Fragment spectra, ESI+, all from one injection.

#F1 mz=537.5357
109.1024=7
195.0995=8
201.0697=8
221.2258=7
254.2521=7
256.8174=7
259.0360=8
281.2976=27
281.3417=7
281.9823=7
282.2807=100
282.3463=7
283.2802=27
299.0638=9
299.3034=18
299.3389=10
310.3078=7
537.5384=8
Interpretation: Best ion formula, uncertain: C34H69N2O2+. A better scan would help confirm this. tR 12.2 min.

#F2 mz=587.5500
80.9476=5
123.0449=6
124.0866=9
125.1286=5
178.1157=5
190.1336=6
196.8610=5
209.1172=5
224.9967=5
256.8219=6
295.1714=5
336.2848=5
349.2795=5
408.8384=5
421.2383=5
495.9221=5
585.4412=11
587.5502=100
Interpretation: Best ion formula, uncertain: C36H72N2NaO2+. This ion alone may not settle the call. tR 10.6 min.

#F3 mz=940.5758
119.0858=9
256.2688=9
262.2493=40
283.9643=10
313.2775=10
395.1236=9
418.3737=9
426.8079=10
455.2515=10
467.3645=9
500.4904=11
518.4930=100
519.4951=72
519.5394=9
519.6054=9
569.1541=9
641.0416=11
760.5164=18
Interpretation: Losses from the precursor: C6H12O6 to 760.5164. Fragments with one fitting formula: 119.0858 C9H11+. No formula scored well. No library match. tR 8.7 min.

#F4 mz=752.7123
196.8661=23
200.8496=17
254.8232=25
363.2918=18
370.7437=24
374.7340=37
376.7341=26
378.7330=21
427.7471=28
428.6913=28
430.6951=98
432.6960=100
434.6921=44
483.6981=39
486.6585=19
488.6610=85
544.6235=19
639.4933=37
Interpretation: Best ion formula, uncertain: C47H94NO5+. Much of the strong signal is not assigned to this ion. tR 11.3 min.

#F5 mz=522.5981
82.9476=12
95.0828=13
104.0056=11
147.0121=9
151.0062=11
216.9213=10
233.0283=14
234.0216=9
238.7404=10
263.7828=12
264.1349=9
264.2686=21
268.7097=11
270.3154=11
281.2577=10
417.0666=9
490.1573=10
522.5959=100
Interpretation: Best ion formula, uncertain: C36H76N+. A better scan would help confirm this. tR 11.1 min.

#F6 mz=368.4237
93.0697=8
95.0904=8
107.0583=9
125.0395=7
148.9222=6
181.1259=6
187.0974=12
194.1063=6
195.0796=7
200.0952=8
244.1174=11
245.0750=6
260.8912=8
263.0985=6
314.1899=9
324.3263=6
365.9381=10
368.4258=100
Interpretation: Best ion formula, uncertain: C25H54N+. A better scan would help confirm this. tR 8.1 min.

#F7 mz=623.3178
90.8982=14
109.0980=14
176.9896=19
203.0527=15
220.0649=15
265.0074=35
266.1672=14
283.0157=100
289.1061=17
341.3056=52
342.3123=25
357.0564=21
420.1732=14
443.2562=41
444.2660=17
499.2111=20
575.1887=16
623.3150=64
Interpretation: Best ion formula, uncertain: C27H53NaO12P+. A better scan would help confirm this. tR 7.1 min.

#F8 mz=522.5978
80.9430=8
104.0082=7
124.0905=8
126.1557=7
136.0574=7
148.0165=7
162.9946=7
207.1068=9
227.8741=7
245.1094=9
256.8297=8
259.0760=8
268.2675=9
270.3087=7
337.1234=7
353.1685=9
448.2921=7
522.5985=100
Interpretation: Best ion formula, uncertain: C36H76N+. A better scan would help confirm this. tR 11.6 min.

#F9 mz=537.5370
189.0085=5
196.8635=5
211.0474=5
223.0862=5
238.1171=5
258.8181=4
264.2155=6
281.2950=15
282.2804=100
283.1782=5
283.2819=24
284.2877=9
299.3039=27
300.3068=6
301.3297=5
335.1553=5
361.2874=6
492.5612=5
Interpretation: Likely formula C34H68N2O2 ([M+H]+, ion C34H69N2O2+). A better scan would help confirm this. tR 12.2 min.
Structure candidates for C34H68N2O2 [M+H]+, most likely first: N-[2-(hexadecanoylamino)ethyl]hexadecanamide, CCCCCCCCCCCCCCCC(=O)NCCNC(=O)CCCCCCCCCCCCCCC 22%; 2-hexyl-N-[2-(2-hexyldecanoylamino)ethyl]decanamide, CCCCCCCCC(CCCCCC)C(=O)NCCNC(=O)C(CCCCCC)CCCCCCCC 3%; other 75%
Peak assignments: m/z 281.2950 C18H37N2+; m/z 282.2804 C18H36NO+

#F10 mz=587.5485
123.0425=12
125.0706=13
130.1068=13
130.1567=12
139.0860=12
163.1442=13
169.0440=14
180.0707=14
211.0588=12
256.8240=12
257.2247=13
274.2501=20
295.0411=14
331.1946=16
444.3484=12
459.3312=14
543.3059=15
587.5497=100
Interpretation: Best ion formula, uncertain: C36H72N2NaO2+. This ion alone may not settle the call. tR 10.5 min.

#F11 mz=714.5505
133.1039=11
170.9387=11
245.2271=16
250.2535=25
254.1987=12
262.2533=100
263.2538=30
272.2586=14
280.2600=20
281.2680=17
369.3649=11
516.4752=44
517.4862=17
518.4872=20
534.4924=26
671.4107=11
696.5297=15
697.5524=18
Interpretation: Probably HexCer 34:2;O3, C40H75NO9, as [M+H]+. tR 9.4 min.
Peak assignments: m/z 245.2271 C18H29+; m/z 250.2535 C17H32N+; m/z 262.2533 C18H32N+; m/z 272.2586 C16H34NO2+; m/z 517.4862 C34H63NO2+•; m/z 518.4872 C38H62+•; m/z 697.5524 C40H75NO8+•

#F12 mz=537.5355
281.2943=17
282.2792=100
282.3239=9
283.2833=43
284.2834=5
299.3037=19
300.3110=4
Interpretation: Likely formula C34H68N2O2 ([M+H]+, ion C34H69N2O2+). A better scan would help confirm this. tR 12.3 min.
Structure candidates for C34H68N2O2 [M+H]+, most likely first: N-[2-(hexadecanoylamino)ethyl]hexadecanamide, CCCCCCCCCCCCCCCC(=O)NCCNC(=O)CCCCCCCCCCCCCCC 26%; 2-hexyl-N-[2-(2-hexyldecanoylamino)ethyl]decanamide, CCCCCCCCC(CCCCCC)C(=O)NCCNC(=O)C(CCCCCC)CCCCCCCC 4%; other 70%
Peak assignments: m/z 281.2943 C18H37N2+; m/z 282.2792 C18H36NO+

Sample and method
Study organism: Porites
MS platform: maXis
Study design: Metabolomics of coral and algal interface samples, with Porites coral listed as the organism. Blanks and pooled QC runs are included.
Sample: method: maXis QTOF
Title: Coral Interface Metabolomics
